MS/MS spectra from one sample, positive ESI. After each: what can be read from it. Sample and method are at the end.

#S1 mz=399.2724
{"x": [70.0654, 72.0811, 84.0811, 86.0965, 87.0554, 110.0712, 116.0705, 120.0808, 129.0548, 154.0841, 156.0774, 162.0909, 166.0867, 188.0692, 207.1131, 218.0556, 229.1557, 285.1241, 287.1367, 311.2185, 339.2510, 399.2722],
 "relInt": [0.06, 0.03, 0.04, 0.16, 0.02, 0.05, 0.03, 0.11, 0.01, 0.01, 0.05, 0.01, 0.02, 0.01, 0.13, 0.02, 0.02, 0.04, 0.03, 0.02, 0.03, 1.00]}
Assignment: Mass differences fit C2H4O2 to 339.2510. Small ions: 120.0808 C8H10N+, 110.0712 C5H8N3+, 86.0965 C5H12N+, 84.0811 C5H10N+, 70.0654 C4H8N+. Often a marker: 120.0808 (phenylalanine immonium), 110.0712 (histidine immonium), 86.0965 (leucine or isoleucine immonium); isomers are possible. Observed at 3.1 min.

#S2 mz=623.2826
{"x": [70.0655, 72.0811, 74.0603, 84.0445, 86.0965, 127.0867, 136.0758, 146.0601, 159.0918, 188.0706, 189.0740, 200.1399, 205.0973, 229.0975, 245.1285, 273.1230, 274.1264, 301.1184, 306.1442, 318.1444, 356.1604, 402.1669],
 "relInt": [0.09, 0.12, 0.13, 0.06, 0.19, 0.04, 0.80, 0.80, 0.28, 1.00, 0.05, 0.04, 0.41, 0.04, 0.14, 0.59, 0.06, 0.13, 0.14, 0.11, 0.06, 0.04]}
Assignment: Best ion formula, uncertain: C31H39N6O8+. (p = 0.76). Observed at 3.1 min.

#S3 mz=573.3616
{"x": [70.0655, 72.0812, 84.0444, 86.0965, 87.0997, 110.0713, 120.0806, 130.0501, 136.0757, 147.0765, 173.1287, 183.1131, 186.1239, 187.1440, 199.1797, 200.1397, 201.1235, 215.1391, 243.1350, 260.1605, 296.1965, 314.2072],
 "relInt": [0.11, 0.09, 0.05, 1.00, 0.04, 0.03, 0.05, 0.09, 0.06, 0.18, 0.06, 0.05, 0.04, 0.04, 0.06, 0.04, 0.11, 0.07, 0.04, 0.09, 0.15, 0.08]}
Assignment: Best ion formula, uncertain: C26H49N6O8+. (p = 0.52). Observed at 3.1 min.

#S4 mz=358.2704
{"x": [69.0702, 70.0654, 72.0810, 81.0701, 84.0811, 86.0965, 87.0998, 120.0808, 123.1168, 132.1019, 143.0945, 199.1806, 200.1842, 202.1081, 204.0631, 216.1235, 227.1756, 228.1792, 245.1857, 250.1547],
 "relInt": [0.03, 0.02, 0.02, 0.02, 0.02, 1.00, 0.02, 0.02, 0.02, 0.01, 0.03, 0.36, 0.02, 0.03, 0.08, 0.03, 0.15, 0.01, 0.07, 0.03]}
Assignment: Likely formula C18H35N3O4 ([M+H]+, ion C18H36N3O4+). (p = 0.98). Observed at 3.1 min.
Possible structures for C18H35N3O4 [M+H]+ (probability): Leu-leu-leu, CC(C)CC(N)C(=O)NC(CC(C)C)C(=O)NC(CC(C)C)C(=O)O, p=0.15; Ile-Ile-Ile, CCC(C)C(N)C(=O)NC(C(=O)NC(C(=O)O)C(C)CC)C(C)CC, p=0.04; none of these, p=0.81

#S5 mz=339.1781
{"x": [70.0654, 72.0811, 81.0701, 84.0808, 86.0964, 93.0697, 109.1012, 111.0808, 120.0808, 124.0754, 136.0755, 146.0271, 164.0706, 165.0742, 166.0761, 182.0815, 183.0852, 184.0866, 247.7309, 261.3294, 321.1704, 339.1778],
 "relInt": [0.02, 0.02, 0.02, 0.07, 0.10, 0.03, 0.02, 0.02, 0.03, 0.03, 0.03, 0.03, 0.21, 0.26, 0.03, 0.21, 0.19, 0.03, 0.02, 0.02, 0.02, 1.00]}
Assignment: Small ions: 120.0808 C8H10N+, 111.0808 C7H11O+, 93.0697 C7H9+, 86.0964 C5H12N+, 84.0808 C5H10N+. Often a marker: 86.0964 (leucine or isoleucine immonium), 84.0808 (lysine or pipecolate immonium); isomers are possible. Ranked ion formulas (unconfirmed): C12H28N4O5P+ 0.25. Observed at 3.1 min.

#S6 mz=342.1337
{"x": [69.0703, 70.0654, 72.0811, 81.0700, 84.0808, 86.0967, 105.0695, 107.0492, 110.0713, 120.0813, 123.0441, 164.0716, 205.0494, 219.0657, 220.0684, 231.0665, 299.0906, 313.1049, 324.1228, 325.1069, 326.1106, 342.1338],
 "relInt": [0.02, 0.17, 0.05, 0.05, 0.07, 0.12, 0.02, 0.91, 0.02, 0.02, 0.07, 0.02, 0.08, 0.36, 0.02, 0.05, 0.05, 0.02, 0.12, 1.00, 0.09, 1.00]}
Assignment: Mass differences fit NH3 to 325.1069, H2O to 324.1228. Likely formula C19H19NO5 ([M+H]+, ion C19H20NO5+). (p = 0.84). Observed at 3.2 min.
Possible structures for C19H19NO5 [M+H]+ (probability): O=C1CC(c2ccc(O)cc2)Oc2cc(O)c(C3CCCN3)c(O)c21, p=0.37; O=C1c2c(cc(O)c(C3CCCN3)c2O)OCC1c1ccc(O)cc1 (in silico), p=0.06; none of these, p=0.57

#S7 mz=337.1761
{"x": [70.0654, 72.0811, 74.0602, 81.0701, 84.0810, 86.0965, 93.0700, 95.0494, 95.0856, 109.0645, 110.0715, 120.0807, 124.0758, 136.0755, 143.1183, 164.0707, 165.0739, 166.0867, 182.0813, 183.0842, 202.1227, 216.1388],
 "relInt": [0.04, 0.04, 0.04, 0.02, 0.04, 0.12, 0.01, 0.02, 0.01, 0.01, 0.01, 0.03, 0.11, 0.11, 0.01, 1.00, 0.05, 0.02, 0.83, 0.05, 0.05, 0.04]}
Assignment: Small ions: 136.0755 C8H10NO+, 124.0758 C7H10NO+, 86.0965 C5H12N+. Ranked ion formulas (unconfirmed): C17H25N2O5+ 0.35. Observed at 3.2 min.

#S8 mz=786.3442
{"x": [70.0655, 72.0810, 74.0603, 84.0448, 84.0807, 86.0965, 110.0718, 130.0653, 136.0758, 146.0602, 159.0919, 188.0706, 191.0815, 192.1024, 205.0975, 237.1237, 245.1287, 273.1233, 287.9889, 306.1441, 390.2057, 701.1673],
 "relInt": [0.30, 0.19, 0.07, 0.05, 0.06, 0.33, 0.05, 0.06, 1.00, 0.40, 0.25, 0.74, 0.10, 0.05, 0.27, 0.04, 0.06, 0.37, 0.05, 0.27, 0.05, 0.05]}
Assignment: Small ions: 159.0919 C10H11N2+, 136.0758 C8H10NO+, 86.0965 C5H12N+, 72.0810 C4H10N+, 70.0655 C4H8N+. Often a marker: 159.0919 (tryptophan immonium), 136.0758 (tyrosine immonium), 86.0965 (leucine or isoleucine immonium); isomers are possible. Observed at 3.2 min.
